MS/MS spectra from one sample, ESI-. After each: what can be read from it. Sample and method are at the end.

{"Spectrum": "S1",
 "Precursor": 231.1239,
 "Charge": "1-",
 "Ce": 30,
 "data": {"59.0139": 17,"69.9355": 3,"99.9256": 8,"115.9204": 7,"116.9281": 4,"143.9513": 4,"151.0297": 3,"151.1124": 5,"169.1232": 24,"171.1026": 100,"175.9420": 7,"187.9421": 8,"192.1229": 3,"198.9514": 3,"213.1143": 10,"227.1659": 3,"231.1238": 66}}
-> Precursor loses C2H4O2 to 171.1026. Tentative formulas, best first: C11H19O5- (score 0.95, explains 44%). If right, neutral C11H20O5, [M-H]-. If C11H19O5-: assigned ions: 171.1026 C9H15O3-, 169.1232 C10H17O2-, 151.1124 C10H15O-, 59.0139 C2H3O2-. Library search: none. Retention 476 s.

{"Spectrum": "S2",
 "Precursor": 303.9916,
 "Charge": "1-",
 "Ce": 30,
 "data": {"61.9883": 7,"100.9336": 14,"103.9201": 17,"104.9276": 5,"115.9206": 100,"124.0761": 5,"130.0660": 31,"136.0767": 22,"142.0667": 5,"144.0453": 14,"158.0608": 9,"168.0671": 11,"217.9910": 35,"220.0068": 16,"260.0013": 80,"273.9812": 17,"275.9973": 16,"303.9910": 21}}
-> Precursor loses CO to 275.9973, CH2O to 273.9812, CO2 to 260.0013, C3H2O3 to 217.9910. No formula scored well. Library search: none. Retention 449 s.

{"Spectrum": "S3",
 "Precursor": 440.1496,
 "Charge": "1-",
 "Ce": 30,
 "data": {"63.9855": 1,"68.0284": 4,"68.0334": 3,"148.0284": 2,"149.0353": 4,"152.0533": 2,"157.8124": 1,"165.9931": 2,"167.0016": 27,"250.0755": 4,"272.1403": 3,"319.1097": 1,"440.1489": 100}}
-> Tentatively O=c1[nH]c2cc(O)ccc2n1CCCN1CCC(n2c(=O)[nH]c3cc(Cl)ccc32)CC1 or a related isomer (C22H24ClN5O3, [M-H]-). Likely class: Benzimidazoles. Retention 477 s.
Chance of each structure for C22H24ClN5O3 [M-H]-: O=c1[nH]c2cc(O)ccc2n1CCCN1CCC(n2c(=O)[nH]c3cc(Cl)ccc32)CC1 (12%); O=c1[nH]c2cccc(O)c2n1CCCN1CCC(n2c(=O)[nH]c3cc(Cl)ccc32)CC1 (12%); O=c1[nH]c2ccc(O)cc2n1CCCN1CCC(n2c(=O)[nH]c3cc(Cl)ccc32)CC1 (7%); O=c1[nH]c2c(O)cccc2n1CCCN1CCC(n2c(=O)[nH]c3cc(Cl)ccc32)CC1 (5%); not listed (64%)
Assigned peaks: 148.0284: C4H7ClN3O-; 149.0353: C7H5N2O2-; 167.0016: C7H4ClN2O-; 250.0755: C12H13ClN3O-; 272.1403: C15H18N3O2-; 319.1097: C18H20ClO3-; 440.1489: C22H23ClN5O3- (precursor)

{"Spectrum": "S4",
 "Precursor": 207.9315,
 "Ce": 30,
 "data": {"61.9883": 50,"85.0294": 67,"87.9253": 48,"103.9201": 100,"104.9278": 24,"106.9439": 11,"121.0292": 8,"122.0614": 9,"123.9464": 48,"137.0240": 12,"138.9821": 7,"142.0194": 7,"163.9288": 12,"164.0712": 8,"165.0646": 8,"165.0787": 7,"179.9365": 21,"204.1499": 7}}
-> Reads as inorganic or metal-containing ion. Retention 460 s.

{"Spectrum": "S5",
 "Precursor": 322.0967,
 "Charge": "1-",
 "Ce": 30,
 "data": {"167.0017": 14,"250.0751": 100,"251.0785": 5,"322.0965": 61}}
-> Tentative formulas, best first: C12H20NO7S- (score 0.46, explains 77%). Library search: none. Retention 393 s.

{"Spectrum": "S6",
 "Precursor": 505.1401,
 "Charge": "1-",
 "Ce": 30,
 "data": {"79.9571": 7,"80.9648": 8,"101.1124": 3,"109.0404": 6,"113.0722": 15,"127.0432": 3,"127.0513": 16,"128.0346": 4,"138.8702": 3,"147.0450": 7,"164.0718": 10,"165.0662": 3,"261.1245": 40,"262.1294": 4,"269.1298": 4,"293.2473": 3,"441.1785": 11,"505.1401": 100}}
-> Tentative formulas, best first: C22H25N4O8S- (score 0.44, explains 83%). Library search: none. Retention 440 s.

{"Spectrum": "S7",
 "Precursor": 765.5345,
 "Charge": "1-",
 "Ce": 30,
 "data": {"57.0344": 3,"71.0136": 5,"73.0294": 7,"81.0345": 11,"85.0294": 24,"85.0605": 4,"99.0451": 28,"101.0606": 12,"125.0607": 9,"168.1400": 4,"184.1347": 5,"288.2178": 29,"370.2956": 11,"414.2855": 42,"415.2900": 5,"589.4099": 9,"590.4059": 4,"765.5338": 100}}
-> No formula scored well. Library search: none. Retention 411 s.

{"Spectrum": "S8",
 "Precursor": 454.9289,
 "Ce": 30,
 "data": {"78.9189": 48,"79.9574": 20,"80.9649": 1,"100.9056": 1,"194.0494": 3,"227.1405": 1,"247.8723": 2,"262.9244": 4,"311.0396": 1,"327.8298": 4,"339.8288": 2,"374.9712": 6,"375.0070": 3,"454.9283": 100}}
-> Reads as inorganic or metal-containing ion. Retention 381 s.

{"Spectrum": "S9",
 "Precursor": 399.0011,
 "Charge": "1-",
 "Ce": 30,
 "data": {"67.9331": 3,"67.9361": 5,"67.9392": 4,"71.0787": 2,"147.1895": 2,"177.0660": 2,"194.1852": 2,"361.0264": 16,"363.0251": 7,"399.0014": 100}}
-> Best ion formula, uncertain: C15H11O11S-. A better scan would help confirm this. Retention 373 s.

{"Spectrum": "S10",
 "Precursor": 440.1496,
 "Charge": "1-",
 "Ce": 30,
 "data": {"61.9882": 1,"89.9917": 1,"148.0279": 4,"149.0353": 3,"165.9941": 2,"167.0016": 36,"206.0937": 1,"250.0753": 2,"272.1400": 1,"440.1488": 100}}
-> Tentatively O=c1[nH]c2cc(O)ccc2n1CCCN1CCC(n2c(=O)[nH]c3cc(Cl)ccc32)CC1 or a related isomer (C22H24ClN5O3, [M-H]-). Likely class: Benzimidazoles. Retention 445 s.
Chance of each structure for C22H24ClN5O3 [M-H]-: O=c1[nH]c2cc(O)ccc2n1CCCN1CCC(n2c(=O)[nH]c3cc(Cl)ccc32)CC1 (12%); O=c1[nH]c2cccc(O)c2n1CCCN1CCC(n2c(=O)[nH]c3cc(Cl)ccc32)CC1 (12%); O=c1[nH]c2ccc(O)cc2n1CCCN1CCC(n2c(=O)[nH]c3cc(Cl)ccc32)CC1 (7%); O=c1[nH]c2c(O)cccc2n1CCCN1CCC(n2c(=O)[nH]c3cc(Cl)ccc32)CC1 (5%); not listed (64%)
Assigned peaks: 148.0279: C4H7ClN3O-; 149.0353: C7H5N2O2-; 167.0016: C7H4ClN2O-; 250.0753: C12H13ClN3O-; 440.1488: C22H23ClN5O3- (precursor)

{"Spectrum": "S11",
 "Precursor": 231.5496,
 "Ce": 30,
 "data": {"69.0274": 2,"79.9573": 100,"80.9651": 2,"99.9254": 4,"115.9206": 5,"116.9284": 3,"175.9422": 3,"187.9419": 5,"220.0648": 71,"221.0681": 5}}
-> Reads as inorganic or metal-containing ion. Retention 399 s.

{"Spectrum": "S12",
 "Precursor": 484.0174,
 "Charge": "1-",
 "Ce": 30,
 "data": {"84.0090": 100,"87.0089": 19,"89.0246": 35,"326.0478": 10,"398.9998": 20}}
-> No formula scored well. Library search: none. Retention 373 s.

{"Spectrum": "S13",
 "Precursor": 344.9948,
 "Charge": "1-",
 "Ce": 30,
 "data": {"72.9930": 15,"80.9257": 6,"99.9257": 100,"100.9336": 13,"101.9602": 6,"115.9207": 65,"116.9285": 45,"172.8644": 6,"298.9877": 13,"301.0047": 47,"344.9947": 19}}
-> Reads as inorganic or metal-containing ion. Retention 450 s.

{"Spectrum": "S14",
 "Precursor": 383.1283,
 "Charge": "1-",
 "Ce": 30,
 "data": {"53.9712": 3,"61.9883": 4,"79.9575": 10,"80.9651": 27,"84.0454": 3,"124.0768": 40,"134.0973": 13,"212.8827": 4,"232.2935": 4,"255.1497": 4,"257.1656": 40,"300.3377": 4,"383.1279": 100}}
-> Tentative formulas, best first: C17H23N2O6S- (score 0.87, explains 80%). If C17H23N2O6S-: assigned ions: 257.1656 C16H21N2O-, 255.1497 C16H19N2O-, 134.0973 C9H12N-, 124.0768 C7H10NO-, 84.0454 C4H6NO-, 80.9651 HO3S-. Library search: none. Retention 471 s.

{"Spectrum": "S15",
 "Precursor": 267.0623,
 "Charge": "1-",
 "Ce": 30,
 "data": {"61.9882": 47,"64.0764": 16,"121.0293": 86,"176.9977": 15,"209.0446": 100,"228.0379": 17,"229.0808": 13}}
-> Best ion formula, uncertain: C11H11N2O6-. Retention 449 s.
Assigned peaks: 121.0293: C7H5O2-; 209.0446: C10H9O5-; 228.0379: C8H8N2O6-•

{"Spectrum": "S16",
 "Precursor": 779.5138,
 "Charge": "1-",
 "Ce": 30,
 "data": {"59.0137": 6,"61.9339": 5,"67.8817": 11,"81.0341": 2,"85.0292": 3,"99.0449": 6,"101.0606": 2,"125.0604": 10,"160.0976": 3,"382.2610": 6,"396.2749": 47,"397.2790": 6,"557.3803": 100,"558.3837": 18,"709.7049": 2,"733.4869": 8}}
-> No formula scored well. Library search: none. Retention 468 s.

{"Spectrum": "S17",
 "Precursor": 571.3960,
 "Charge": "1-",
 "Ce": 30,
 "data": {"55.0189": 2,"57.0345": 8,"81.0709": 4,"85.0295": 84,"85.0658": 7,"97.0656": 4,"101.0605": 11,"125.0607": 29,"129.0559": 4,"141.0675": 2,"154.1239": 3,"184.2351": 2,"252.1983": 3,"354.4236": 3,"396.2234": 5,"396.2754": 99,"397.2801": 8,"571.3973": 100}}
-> Best ion formula, uncertain: C30H55N2O8-. Retention 471 s.
Assigned peaks: 57.0345: C3H5O-; 81.0709: C6H9-; 85.0295: C4H5O2-; 85.0658: C5H9O-; 97.0656: C6H9O-; 101.0605: C5H9O2-; 125.0607: C7H9O2-; 129.0559: C6H9O3-; 396.2754: C22H38NO5-; 571.3973: C30H55N2O8- (precursor)

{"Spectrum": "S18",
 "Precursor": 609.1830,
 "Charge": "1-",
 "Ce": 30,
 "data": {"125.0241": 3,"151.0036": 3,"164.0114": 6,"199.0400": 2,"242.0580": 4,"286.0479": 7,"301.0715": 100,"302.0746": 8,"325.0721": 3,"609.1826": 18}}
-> Tentatively Hesperidin, COc1ccc(C2CC(=O)c3c(O)cc(OC4OC(COC5OC(C)C(O)C(O)C5O)C(O)C(O)C4O)cc3O2)cc1O or a related isomer (C28H34O15, [M-H]-). Likely class: Flavonoids. Retention 469 s.
Chance of each structure for C28H34O15 [M-H]-: Hesperidin, COc1ccc(C2CC(=O)c3c(O)cc(OC4OC(COC5OC(C)C(O)C(O)C5O)C(O)C(O)C4O)cc3O2)cc1O (51%); Neohesperidin, COc1ccc(C2CC(=O)c3c(O)cc(OC4OC(CO)C(O)C(O)C4OC4OC(C)C(O)C(O)C4O)cc3O2)cc1O (15%); Clematin, COc1cc(C2CC(=O)c3c(O)cc(OC4OC(COC5OC(C)C(O)C(O)C5O)C(O)C(O)C4O)cc3O2)ccc1O (3%); not listed (31%)
Assigned peaks: 301.0715: C16H13O6-; 609.1826: C28H33O15- (precursor)

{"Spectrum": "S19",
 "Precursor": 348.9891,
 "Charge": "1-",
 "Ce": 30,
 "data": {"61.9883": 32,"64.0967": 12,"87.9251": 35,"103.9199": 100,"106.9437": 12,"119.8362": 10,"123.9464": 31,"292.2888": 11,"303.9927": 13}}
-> Reads as inorganic or metal-containing ion. Retention 449 s.

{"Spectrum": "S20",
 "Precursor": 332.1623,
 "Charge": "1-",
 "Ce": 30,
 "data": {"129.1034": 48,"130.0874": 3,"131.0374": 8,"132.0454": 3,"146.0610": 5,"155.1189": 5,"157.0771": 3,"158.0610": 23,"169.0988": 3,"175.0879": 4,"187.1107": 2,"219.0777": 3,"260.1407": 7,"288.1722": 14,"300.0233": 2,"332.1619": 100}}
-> Precursor loses CO2 to 288.1722. Tentative formulas, best first: C17H22N3O4- (score 0.67, explains 92%). If right, neutral C17H23N3O4, [M-H]-. If C17H22N3O4-: main product ions: 288.1722 C16H22N3O2-, 260.1407 C14H18N3O2-, 219.0777 C11H11N2O3-, 175.0879 C10H11N2O-, 169.0988 C8H13N2O2-, 158.0610 C10H8NO-, 157.0771 C10H9N2-, 155.1189 C8H15N2O-, 146.0610 C9H8NO-, 132.0454 C8H6NO-, 130.0874 C6H12NO2-, 129.1034 C6H13N2O-. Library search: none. Retention 398 s.

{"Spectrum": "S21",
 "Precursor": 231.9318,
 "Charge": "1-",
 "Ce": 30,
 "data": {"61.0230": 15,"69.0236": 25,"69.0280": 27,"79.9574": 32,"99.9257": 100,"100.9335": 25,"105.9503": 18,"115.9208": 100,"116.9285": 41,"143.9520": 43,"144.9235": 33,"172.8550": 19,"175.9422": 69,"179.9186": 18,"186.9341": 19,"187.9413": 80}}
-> Reads as inorganic or metal-containing ion. Retention 447 s.

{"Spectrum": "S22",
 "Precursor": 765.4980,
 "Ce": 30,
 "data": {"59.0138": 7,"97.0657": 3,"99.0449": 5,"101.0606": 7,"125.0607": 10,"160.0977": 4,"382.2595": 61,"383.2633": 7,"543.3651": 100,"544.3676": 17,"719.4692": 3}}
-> No formula scored well. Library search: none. Retention 469 s.

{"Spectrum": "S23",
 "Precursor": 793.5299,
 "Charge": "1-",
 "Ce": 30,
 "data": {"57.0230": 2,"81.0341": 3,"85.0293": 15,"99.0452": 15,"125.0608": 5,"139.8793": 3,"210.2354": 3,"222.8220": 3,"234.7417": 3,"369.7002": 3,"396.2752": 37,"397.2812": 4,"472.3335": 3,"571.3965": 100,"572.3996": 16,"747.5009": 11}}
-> No formula scored well. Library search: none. Retention 463 s.

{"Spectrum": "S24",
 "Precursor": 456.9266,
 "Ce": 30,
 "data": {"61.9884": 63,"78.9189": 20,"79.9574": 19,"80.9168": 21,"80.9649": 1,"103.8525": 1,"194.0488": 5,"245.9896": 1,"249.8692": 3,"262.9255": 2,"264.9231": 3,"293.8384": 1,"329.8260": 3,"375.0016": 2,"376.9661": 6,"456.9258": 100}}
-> Reads as inorganic or metal-containing ion. Retention 379 s.

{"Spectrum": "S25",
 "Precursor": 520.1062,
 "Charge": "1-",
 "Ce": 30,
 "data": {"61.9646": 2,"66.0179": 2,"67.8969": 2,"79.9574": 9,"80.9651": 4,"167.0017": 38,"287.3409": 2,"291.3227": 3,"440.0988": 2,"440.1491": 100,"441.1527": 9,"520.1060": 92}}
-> Best ion formula, uncertain: C22H23ClN5O6S-. Retention 448 s.
Chance of each structure for C22H24ClN5O6S [M-H]-: O=c1[nH]c2cc(OS(=O)(=O)O)ccc2n1CCCN1CCC(n2c(=O)[nH]c3cc(Cl)ccc32)CC1 (in silico) (14%); not listed (86%)
Assigned peaks: 80.9651: HO3S-; 440.1491: C22H23ClN5O3-; 520.1060: C22H23ClN5O6S- (precursor)

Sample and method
Mass spectrometer: Thermo Scientific Q Exactive Plus
